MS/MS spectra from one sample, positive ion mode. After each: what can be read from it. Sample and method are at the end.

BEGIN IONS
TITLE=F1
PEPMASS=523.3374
155.0103 999 C3H8O5P+
523.3394 645 C26H52O8P+ precursor
229.0464 565 C6H14O7P+
98.9856 317
521.3093 274
173.0223 237
503.4197 175
217.1152 138
286.1187 138
369.3365 129 C23H45O3+
346.3622 126
258.2020 111
196.0698 108
247.0534 108
END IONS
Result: Best ion formula, uncertain: C26H52O8P+. Estimated probability 0.59. Observed at 568 s.

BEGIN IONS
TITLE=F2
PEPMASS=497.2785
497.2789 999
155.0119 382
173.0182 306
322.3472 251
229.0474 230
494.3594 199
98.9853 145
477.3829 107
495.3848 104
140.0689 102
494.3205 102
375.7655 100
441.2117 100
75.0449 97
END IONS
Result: Ion formula C28H43NaO4P+; adduct and structure open. Another ion of the same compound would help confirm this. Observed at 575 s.

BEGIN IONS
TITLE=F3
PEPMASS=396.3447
132.1000 999 C6H14NO2+
396.3451 996 C24H46NO3+ precursor
86.0978 455 C5H12N+
350.3344 262
123.1181 121
378.3376 105 C24H44NO2+ loss of H2O
85.1002 102 C6H13+
125.1137 92
265.8708 92
394.2948 92
174.0648 85
282.2959 85
326.1341 82
187.1110 79 C13H15O+
END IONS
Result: C24H46NO3+; most likely C24H45NO3 as [M+H]+. No structure assigned. Class: Carboxylic acids and derivatives. Estimated probability 0.83. Observed at 624 s.

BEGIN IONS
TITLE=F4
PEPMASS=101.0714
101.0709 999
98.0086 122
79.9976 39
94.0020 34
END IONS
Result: Best ion formula, uncertain: C4H9N2O+. A better scan would help confirm this. Observed at 784 s.

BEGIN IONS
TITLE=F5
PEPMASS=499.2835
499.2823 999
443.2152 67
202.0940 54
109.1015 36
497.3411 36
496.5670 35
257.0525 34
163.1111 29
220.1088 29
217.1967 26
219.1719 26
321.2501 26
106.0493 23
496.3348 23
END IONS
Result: Low-mass fragments fit 109.1015 C8H13+, 106.0493 C3H8NO3+. Observed at 661 s.

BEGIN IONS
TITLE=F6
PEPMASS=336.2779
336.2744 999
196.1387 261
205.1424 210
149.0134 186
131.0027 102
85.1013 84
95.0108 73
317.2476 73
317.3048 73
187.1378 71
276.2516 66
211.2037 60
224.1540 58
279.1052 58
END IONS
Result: Low-mass fragments fit 85.1013 C6H13+. Observed at 605 s.

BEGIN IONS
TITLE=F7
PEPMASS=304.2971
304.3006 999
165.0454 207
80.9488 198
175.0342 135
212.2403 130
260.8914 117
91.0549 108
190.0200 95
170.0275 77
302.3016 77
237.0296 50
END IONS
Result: Best ion formula, uncertain: C21H38N+. Observed at 842 s.

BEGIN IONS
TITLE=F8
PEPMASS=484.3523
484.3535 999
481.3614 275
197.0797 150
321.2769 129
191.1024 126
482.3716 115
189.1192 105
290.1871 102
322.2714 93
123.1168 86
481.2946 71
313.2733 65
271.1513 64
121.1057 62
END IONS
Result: Low-mass fragments fit 123.1168 C9H15+. Observed at 579 s.

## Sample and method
Species: Mus musculus
Acquired on: maXis
Preparation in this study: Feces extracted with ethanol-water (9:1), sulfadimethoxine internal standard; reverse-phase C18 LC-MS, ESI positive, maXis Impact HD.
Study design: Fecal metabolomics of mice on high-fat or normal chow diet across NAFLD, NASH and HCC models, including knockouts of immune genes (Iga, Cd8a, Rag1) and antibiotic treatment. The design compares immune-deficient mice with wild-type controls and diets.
Sample metadata: antibiotics: none; treatment: high-fat diet; material: feces; time: 5 months; extract: ethanol-water (9:1); strain: FVB; method: reverse phase C18, ESI positive, maXis Impact HD; health: FVB, NASH driven HCC, no IgA; genotype: Iga knockout
Study: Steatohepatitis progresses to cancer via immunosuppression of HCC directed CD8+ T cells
